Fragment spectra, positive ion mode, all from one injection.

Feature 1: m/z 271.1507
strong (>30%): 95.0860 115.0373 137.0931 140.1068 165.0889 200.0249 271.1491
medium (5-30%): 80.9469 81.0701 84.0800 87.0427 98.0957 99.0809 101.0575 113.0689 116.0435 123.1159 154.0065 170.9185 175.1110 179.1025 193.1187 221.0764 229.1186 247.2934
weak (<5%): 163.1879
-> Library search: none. No confident formula. Small ions: 99.0809 C6H11O+, 98.0957 C6H12N+, 95.0860 C7H11+, 84.0800 C5H10N+, 81.0701 C6H9+. Observed at 718 s.

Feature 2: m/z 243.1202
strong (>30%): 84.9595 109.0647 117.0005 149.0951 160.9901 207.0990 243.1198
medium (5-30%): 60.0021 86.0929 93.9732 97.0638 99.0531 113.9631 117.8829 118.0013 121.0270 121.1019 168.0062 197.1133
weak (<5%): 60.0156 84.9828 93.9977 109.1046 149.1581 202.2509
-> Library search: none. No confident formula. Precursor loses 2 H2O to 207.0990. Observed at 720 s.

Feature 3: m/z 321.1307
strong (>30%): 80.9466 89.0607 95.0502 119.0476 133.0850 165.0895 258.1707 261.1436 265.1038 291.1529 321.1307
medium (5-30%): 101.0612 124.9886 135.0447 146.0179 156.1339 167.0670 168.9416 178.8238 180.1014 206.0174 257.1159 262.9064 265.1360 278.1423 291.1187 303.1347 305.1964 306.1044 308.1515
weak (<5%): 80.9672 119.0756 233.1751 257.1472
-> Ion formula probably C15H22NaO6+. Observed at 723 s.

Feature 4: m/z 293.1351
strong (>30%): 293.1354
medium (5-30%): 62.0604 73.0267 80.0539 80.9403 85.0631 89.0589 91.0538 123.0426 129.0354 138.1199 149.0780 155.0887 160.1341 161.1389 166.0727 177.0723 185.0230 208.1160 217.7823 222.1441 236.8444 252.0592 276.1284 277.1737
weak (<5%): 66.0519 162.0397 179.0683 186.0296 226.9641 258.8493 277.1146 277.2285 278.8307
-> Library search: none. No confident formula. Small ions: 161.1389 C6H17N4O+, 91.0538 C7H7+, 89.0589 C4H9O2+, 62.0604 C2H8NO+. Observed at 723 s.

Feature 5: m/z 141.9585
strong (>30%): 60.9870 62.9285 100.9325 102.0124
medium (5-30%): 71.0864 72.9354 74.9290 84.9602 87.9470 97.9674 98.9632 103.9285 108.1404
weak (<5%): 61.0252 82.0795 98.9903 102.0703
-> Likely inorganic or metal-containing ion. Observed at 725 s.

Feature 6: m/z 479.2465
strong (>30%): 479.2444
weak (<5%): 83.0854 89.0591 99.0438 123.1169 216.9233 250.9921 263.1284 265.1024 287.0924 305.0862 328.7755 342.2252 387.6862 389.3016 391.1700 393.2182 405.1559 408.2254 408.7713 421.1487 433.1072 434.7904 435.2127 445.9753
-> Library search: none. No confident formula. Small ions: 123.1169 C9H15+, 89.0591 C4H9O2+, 83.0854 C6H11+. Observed at 725 s.

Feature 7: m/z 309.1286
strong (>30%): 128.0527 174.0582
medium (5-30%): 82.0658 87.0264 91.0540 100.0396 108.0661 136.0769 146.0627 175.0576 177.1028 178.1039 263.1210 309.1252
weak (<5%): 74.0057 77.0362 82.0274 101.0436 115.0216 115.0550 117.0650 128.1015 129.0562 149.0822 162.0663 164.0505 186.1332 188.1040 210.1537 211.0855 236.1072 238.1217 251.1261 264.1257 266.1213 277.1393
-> Likely benzylpenilloic acid, CC1(C)SC(CNC(=O)Cc2ccccc2)NC1C(=O)O (C15H20N2O3S, [M+H]+). Likely class: Carboxylic acids and derivatives. Observed at 728 s.
Chance of each structure for C15H20N2O3S [M+H]+: benzylpenilloic acid, CC1(C)SC(CNC(=O)Cc2ccccc2)NC1C(=O)O 76% | none of these 24%

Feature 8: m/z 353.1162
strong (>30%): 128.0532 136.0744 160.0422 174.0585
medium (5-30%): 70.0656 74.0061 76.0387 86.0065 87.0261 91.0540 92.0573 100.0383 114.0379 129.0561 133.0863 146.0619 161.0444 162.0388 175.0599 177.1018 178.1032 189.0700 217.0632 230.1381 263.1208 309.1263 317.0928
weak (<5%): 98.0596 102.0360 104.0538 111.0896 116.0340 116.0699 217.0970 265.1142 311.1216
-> [M+H]+ of C16H20N2O5S; best candidate, uncertain: Benzylpenicilloic acid, CC1(C)SC(C(NC(=O)Cc2ccccc2)C(=O)O)NC1C(=O)O. Likely class: Carboxylic acids and derivatives. Observed at 731 s.
Chance of each structure for C16H20N2O5S [M+H]+: Benzylpenicilloic acid, CC1(C)SC(C(NC(=O)Cc2ccccc2)C(=O)O)NC1C(=O)O 67% | CC1(C)C(C(=O)O)N2C(=O)C(NC(=O)Cc3ccccc3)C2[SH]1O 7% | none of these 26%

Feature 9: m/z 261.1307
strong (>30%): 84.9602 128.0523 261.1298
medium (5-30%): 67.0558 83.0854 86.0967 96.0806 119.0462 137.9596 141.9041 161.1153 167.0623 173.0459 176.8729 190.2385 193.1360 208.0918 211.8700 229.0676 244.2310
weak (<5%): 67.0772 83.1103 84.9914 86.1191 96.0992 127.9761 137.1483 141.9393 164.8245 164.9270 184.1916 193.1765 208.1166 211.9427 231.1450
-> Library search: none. No confident formula. Small ions: 96.0806 C6H10N+, 86.0967 C5H12N+, 83.0854 C6H11+. Observed at 733 s.

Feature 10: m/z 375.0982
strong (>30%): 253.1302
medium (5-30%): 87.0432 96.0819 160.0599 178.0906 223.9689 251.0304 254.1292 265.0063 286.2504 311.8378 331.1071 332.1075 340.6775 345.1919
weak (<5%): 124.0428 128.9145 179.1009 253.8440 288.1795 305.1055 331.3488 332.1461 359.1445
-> Likely formula C16H20N2O5S ([M+Na]+, ion C16H20N2NaO5S+). This scan alone may not settle the call. Observed at 733 s.
Chance of each structure for C16H20N2O5S [M+Na]+: Benzylpenicilloic acid, CC1(C)SC(C(NC(=O)Cc2ccccc2)C(=O)O)NC1C(=O)O 43% | CC(C)(S)C(NC=C(NC(=O)Cc1ccccc1)C(=O)O)C(=O)O 8% | CC1(C)C(C(=O)O)N2C(=O)C(NC(=O)Cc3ccccc3)C2[SH]1O 4% | none of these 45%

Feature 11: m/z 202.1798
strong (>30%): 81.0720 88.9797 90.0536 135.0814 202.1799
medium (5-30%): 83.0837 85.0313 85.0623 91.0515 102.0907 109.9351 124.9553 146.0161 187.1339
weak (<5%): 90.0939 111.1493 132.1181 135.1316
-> Ion formula probably C11H24NO2+. Some main peaks are unassigned, so the spectrum may be mixed. Observed at 734 s.

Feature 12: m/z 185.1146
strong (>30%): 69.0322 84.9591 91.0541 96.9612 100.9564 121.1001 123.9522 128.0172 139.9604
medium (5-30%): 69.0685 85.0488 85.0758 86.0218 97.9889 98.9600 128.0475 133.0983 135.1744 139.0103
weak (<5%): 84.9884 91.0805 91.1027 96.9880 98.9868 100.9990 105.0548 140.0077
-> Ion formula probably C8H18NaO3+. This ion alone may not settle the call. Some main peaks are unassigned, so the spectrum may be mixed. Observed at 734 s.

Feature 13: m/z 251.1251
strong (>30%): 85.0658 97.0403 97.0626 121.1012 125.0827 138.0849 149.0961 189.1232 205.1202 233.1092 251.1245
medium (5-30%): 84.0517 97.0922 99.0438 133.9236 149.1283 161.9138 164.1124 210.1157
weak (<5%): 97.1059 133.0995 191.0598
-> Ion formula probably C12H20NaO4+. Observed at 739 s.

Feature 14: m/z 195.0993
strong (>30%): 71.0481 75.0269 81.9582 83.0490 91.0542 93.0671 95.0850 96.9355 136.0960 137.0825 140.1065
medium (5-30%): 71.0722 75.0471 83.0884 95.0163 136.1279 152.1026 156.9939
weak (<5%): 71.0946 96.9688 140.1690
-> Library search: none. No confident formula. Small ions: 95.0850 C7H11+. Observed at 739 s.

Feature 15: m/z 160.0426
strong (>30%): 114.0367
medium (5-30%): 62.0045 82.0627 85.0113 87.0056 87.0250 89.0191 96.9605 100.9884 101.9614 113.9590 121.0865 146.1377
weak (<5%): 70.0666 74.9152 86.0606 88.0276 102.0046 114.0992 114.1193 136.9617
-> Likely formula C6H9NO2S ([M+H]+, ion C6H10NO2S+). Observed at 739 s.

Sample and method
Organism or sample type: Homo sapiens
Instrument: 6540 Q-TOF LC/MS
Treatment: anti-CD3/CD28 antibodies
Material: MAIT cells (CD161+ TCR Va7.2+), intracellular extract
Time: 16 h
Project: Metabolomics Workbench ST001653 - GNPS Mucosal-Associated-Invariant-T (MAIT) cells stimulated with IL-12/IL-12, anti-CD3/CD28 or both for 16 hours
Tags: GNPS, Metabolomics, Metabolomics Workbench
